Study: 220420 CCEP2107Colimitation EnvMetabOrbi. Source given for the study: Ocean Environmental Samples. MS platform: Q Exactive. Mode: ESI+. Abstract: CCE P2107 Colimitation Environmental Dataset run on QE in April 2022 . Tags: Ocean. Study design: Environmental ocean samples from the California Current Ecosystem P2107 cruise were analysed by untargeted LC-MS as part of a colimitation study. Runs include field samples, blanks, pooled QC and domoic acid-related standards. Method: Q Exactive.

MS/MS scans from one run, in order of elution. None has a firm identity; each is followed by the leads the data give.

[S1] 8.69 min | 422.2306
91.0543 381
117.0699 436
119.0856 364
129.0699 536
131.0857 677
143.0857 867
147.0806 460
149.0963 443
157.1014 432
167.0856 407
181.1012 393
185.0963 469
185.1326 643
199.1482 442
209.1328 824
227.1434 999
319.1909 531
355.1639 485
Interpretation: Formula candidates: C19H37NO7P+ 0.51. Assuming C19H37NO7P+: peaks explained: 319.1909 C19H27O4+, 227.1434 C16H19O+, 209.1328 C16H17+, 199.1482 C15H19+, 185.1326 C14H17+, 185.0963 C13H13O+, 181.1012 C14H13+, 167.0856 C13H11+, 157.1014 C12H13+, 149.0963 C10H13O+, 147.0806 C10H11O+, 143.0857 C11H11+, 131.0857 C10H11+, 129.0699 C10H9+, 119.0856 C9H11+, 117.0699 C9H9+, 91.0543 C7H7+. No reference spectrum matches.

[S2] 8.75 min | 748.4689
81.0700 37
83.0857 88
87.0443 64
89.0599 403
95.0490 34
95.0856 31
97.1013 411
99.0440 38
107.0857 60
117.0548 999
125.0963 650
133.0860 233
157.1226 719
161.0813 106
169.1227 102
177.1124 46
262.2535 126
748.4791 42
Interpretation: Formula candidates: C34H70NO16+ 0.57. If right, neutral C34H66O16, [M+NH4]+. Assuming C34H70NO16+: peaks explained: 262.2535 C18H32N+, 177.1124 C8H17O4+, 169.1227 C10H17O2+, 161.0813 C7H13O4+, 157.1226 C9H17O2+, 133.0860 C6H13O3+, 125.0963 C8H13O+, 117.0548 C5H9O3+, 107.0857 C8H11+, 97.1013 C7H13+, 89.0599 C4H9O2+, 87.0443 C4H7O2+, 83.0857 C6H11+. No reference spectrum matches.

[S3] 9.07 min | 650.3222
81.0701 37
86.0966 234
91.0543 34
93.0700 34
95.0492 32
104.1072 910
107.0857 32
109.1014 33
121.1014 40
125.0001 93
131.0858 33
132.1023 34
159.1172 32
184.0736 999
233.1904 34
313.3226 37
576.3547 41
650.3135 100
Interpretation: Fragments with one fitting formula: 104.1072 C5H14NO+, 86.0966 C5H12N+. Formula candidates: C39H44N3O6+ 0.50. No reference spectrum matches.

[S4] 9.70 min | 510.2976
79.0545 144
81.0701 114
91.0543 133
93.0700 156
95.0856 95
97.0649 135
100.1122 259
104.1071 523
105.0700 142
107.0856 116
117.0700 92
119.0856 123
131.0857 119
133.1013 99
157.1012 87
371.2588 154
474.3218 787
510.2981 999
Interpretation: Mass differences fit HCl to 474.3218. Fragments with one fitting formula: 157.1012 C12H13+, 133.1013 C10H13+, 131.0857 C10H11+, 119.0856 C9H11+, 117.0700 C9H9+, 107.0856 C8H11+, 105.0700 C8H9+, 104.1071 C5H14NO+, 100.1122 C6H14N+, 97.0649 C6H9O+, 95.0856 C7H11+, 93.0700 C7H9+, 91.0543 C7H7+, 81.0701 C6H9+, 79.0545 C6H7+. No confident formula. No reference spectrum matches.

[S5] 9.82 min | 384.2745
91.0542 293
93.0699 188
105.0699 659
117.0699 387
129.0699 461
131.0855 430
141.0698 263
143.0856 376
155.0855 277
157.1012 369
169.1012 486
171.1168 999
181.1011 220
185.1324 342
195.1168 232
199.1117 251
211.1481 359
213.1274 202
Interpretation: Likely formula C21H34O5 ([M+NH4]+, ion C21H38NO5+).
Peaks: 91.0542 = C7H7+; 93.0699 = C7H9+; 105.0699 = C8H9+; 117.0699 = C9H9+; 129.0699 = C10H9+; 131.0855 = C10H11+; 141.0698 = C11H9+; 143.0856 = C11H11+; 155.0855 = C12H11+; 157.1012 = C12H13+; 169.1012 = C13H13+; 171.1168 = C13H15+; 181.1011 = C14H13+; 185.1324 = C14H17+; 195.1168 = C15H15+; 199.1117 = C14H15O+; 211.1481 = C16H19+

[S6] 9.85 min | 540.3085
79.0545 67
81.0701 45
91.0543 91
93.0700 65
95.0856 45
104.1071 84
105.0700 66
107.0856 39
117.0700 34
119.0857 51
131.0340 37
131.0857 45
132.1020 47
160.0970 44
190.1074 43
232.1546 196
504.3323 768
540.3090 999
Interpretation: Mass differences fit HCl to 504.3323. Fragments with one fitting formula: 160.0970 C7H14NO3+, 132.1020 C6H14NO2+, 131.0857 C10H11+, 119.0857 C9H11+, 107.0856 C8H11+, 105.0700 C8H9+, 104.1071 C5H14NO+, 95.0856 C7H11+, 93.0700 C7H9+, 91.0543 C7H7+, 81.0701 C6H9+, 79.0545 C6H7+. No confident formula. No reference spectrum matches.

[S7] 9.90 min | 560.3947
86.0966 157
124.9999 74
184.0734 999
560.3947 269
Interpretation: Fragments with one fitting formula: 86.0966 C5H12N+. Formula candidates: C33H54NO6+ 0.89. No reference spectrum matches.

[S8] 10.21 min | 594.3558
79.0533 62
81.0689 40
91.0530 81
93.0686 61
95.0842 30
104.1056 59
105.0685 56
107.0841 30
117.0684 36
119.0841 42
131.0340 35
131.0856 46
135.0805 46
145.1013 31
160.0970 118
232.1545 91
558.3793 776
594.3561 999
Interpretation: Mass differences fit HCl to 558.3793. Fragments with one fitting formula: 160.0970 C7H14NO3+, 135.0805 C9H11O+, 131.0856 C10H11+. No confident formula. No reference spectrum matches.
